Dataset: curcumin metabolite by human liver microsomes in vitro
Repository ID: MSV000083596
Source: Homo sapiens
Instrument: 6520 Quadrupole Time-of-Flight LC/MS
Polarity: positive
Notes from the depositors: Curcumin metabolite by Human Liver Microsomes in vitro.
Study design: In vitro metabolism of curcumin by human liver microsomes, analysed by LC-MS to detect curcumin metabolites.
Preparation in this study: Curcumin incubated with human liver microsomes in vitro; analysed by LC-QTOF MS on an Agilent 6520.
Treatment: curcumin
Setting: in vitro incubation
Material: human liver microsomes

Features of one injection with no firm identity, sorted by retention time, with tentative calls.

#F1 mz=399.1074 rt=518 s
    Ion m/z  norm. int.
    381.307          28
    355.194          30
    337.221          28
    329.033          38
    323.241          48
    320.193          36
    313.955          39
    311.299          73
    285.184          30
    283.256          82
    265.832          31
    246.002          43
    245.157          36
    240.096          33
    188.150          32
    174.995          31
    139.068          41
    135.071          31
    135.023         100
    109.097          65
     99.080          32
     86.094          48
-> Unassigned.

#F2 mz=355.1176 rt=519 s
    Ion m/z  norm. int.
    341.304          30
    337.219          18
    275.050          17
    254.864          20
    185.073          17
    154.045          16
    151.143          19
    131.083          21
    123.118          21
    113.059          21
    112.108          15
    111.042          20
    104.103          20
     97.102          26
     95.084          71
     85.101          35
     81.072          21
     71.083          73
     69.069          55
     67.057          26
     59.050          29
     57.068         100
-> By mass alone: 97.102 C7H13+, 85.101 C6H13+, 69.069 C5H9+.

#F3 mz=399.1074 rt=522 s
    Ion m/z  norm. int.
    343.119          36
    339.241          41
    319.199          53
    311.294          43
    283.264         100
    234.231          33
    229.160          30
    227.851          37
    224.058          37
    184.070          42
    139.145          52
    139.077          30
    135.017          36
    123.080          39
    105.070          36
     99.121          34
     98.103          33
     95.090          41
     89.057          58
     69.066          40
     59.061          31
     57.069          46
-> By mass alone: 105.070 C8H9+, 57.069 C4H9+.

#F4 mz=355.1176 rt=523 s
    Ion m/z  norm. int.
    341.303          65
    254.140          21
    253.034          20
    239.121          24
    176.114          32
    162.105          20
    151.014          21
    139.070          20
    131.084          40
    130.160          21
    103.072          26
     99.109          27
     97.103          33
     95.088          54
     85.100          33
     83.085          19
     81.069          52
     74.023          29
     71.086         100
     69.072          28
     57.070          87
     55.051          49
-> Best ion formula, uncertain: C20H19O6+. Some main peaks are unassigned, so the spectrum may be mixed.

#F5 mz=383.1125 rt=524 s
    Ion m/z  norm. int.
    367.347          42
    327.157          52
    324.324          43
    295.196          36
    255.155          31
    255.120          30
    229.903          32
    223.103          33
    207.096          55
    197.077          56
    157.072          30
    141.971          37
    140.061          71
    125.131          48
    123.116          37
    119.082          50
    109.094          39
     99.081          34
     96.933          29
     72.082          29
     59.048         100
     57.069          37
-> By mass alone: 125.131 C9H17+, 123.116 C9H15+, 99.081 C6H11O+, 59.048 C3H7O+, 57.069 C4H9+.

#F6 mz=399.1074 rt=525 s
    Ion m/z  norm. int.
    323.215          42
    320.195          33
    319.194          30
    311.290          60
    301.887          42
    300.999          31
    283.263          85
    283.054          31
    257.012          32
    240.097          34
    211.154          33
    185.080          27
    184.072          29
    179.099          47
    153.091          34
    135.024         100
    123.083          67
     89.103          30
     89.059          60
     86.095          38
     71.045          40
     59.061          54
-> By mass alone: 153.091 C9H13O2+, 89.059 C4H9O2+, 86.095 C5H12N+, 59.061 C2H7N2+.

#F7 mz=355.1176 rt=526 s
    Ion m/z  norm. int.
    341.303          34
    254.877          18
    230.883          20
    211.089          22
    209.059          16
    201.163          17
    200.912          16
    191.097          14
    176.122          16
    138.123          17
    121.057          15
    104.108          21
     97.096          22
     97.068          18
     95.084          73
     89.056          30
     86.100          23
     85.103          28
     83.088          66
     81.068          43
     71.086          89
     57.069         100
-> Best ion formula, uncertain: C20H19O6+. Some main peaks are unassigned, so the spectrum may be mixed.

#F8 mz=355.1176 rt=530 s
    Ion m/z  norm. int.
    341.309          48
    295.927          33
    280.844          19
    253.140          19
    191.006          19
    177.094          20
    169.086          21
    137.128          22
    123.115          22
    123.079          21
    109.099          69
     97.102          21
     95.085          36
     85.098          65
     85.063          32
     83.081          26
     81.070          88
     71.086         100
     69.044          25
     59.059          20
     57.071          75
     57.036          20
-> Best ion formula, uncertain: C20H19O6+. Some main peaks are unassigned, so the spectrum may be mixed.

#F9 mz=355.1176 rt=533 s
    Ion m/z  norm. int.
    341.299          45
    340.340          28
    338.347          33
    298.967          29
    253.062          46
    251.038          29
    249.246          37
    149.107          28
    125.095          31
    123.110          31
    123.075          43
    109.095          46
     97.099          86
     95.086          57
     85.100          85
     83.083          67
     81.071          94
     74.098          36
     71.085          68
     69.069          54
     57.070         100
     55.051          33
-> Best ion formula, uncertain: C20H19O6+. Some main peaks are unassigned, so the spectrum may be mixed.

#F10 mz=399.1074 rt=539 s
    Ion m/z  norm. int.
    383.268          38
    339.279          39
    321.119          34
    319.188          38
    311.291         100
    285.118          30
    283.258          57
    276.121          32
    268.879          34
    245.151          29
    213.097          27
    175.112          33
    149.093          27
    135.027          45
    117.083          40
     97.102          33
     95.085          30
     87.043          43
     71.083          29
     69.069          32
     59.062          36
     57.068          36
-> By mass alone: 97.102 C7H13+, 95.085 C7H11+, 87.043 C4H7O2+.

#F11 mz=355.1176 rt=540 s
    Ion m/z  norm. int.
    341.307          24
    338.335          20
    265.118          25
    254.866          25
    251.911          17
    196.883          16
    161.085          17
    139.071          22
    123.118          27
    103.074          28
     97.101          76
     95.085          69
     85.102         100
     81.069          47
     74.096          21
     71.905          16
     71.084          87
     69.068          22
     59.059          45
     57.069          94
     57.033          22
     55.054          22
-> Best ion formula, uncertain: C20H19O6+.

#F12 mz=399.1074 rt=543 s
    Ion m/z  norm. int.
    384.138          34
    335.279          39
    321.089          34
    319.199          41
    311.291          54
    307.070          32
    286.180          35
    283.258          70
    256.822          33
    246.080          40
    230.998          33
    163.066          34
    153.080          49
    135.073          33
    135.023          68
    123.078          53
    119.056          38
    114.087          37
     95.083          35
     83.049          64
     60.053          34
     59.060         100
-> By mass alone: 59.060 C2H7N2+.

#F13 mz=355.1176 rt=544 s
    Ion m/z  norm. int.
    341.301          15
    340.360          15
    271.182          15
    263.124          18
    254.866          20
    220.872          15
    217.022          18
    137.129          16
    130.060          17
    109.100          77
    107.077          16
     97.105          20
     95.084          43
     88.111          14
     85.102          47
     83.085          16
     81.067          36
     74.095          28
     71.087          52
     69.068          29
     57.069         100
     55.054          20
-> Best ion formula, uncertain: C20H19O6+. Some main peaks are unassigned, so the spectrum may be mixed.

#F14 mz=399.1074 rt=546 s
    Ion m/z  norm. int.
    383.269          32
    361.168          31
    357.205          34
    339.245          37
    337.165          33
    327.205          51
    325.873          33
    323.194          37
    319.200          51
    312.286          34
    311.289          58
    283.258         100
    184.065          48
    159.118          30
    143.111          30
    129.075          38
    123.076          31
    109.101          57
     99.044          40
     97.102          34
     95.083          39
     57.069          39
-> By mass alone: 109.101 C8H13+, 99.044 C5H7O2+, 97.102 C7H13+, 57.069 C4H9+.

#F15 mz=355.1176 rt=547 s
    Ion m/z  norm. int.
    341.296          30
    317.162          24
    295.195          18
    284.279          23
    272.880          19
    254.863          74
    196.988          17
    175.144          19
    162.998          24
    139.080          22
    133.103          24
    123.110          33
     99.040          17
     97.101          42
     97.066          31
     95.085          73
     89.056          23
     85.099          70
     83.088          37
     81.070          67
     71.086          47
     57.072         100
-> Best ion formula, uncertain: C20H19O6+. Some main peaks are unassigned, so the spectrum may be mixed.

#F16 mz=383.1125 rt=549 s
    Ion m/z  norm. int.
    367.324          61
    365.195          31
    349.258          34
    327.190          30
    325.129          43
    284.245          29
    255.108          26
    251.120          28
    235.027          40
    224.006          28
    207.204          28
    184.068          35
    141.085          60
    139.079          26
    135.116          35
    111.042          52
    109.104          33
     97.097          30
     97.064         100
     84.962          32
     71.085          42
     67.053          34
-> By mass alone: 135.116 C10H15+, 71.085 C5H11+.

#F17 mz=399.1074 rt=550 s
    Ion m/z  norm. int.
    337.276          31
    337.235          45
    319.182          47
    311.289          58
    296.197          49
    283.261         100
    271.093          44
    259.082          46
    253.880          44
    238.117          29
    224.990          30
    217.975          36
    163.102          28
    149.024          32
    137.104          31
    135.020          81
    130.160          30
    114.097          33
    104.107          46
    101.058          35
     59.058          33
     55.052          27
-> By mass alone: 104.107 C5H14NO+.

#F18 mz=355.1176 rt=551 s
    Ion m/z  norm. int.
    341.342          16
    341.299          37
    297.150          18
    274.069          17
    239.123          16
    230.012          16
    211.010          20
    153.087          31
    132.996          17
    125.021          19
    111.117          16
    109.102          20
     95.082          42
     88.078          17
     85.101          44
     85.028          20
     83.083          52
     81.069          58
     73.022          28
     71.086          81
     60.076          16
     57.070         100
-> Best ion formula, uncertain: C20H19O6+. Some main peaks are unassigned, so the spectrum may be mixed.

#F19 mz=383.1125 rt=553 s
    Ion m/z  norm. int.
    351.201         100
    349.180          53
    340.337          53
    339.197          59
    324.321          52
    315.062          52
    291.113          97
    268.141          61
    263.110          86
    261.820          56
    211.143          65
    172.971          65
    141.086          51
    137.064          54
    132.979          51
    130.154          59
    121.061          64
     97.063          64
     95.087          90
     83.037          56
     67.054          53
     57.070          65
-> Best ion formula, uncertain: C21H19O7+. Some main peaks are unassigned, so the spectrum may be mixed.

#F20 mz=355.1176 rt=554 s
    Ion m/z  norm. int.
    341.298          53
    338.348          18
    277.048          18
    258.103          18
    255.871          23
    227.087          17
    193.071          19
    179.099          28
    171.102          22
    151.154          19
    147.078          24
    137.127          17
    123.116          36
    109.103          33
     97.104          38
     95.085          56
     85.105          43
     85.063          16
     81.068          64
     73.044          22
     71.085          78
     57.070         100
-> Best ion formula, uncertain: C20H19O6+. Some main peaks are unassigned, so the spectrum may be mixed.

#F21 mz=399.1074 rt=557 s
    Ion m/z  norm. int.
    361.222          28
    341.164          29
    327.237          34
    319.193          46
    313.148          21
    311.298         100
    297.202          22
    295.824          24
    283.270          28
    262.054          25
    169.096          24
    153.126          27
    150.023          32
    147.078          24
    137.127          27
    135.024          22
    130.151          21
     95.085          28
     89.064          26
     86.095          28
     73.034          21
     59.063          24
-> By mass alone: 95.085 C7H11+, 86.095 C5H12N+.

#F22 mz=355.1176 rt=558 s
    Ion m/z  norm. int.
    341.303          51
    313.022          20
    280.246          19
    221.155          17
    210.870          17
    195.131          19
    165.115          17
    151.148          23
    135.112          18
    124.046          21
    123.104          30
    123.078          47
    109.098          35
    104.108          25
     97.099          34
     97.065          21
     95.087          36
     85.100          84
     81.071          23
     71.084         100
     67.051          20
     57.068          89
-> Best ion formula, uncertain: C20H19O6+. This scan alone may not settle the call. Some main peaks are unassigned, so the spectrum may be mixed.
